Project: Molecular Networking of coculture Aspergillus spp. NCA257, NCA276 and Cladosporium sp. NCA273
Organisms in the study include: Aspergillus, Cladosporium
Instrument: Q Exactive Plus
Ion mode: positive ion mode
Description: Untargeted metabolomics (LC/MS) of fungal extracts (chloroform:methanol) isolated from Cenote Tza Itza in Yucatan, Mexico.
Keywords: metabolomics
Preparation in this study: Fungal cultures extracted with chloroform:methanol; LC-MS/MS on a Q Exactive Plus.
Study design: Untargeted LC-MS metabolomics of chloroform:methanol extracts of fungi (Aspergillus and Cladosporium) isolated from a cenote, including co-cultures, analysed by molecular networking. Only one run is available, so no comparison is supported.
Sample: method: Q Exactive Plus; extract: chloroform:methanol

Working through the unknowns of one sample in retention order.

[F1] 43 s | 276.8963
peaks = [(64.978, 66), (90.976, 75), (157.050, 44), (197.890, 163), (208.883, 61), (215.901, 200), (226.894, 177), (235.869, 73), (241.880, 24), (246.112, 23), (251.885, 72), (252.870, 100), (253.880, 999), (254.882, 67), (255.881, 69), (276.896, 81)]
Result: Likely inorganic or metal-containing ion.

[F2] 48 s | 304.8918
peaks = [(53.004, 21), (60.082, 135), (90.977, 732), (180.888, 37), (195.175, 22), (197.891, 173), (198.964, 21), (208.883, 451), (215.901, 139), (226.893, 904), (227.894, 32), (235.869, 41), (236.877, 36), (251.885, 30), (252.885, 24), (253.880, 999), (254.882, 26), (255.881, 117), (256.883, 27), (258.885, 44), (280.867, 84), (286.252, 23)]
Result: Likely inorganic or metal-containing ion.

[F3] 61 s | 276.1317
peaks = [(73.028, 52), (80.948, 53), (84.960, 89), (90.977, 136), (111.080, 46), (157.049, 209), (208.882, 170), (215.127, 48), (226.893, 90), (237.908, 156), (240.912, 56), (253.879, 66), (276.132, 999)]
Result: Ion formula C12H19N3NaO3+; adduct and structure open. Another ion of the same compound would help confirm this.

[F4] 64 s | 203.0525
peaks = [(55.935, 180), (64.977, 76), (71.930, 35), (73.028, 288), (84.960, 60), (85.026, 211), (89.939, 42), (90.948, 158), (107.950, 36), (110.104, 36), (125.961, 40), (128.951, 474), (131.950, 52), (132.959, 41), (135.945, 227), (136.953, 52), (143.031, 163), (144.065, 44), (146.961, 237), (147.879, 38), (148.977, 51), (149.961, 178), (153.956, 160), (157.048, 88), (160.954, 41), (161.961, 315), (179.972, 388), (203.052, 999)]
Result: Tentative composition C6H12NaO6+. Much of the strong signal is not assigned to this ion.

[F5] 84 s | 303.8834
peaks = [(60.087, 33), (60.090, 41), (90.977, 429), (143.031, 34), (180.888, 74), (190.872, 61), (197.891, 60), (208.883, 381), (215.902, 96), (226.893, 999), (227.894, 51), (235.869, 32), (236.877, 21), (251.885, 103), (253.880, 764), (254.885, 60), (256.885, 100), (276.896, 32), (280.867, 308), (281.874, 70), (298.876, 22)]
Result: Likely inorganic or metal-containing ion.

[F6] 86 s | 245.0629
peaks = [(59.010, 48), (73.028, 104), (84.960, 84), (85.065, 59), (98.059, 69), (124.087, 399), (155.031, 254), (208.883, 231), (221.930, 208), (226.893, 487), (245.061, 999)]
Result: Small ions: 85.065 C5H9O+, 73.028 C3H5O2+. No confident formula. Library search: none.

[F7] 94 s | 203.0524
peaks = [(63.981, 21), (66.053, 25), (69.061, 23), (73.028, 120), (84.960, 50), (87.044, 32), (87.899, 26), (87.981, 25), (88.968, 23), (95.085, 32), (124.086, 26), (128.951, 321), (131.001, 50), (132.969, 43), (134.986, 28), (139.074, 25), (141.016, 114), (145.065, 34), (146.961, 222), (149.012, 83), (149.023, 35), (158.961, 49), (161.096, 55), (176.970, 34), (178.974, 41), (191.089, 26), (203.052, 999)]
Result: Small ions: 87.044 C4H7O2+, 73.028 C3H5O2+. No confident formula. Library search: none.

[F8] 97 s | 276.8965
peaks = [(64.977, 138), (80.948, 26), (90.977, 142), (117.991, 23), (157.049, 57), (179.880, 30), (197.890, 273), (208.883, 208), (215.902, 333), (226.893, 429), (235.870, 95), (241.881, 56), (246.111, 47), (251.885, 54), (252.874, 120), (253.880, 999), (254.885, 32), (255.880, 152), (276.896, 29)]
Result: Likely inorganic or metal-containing ion.
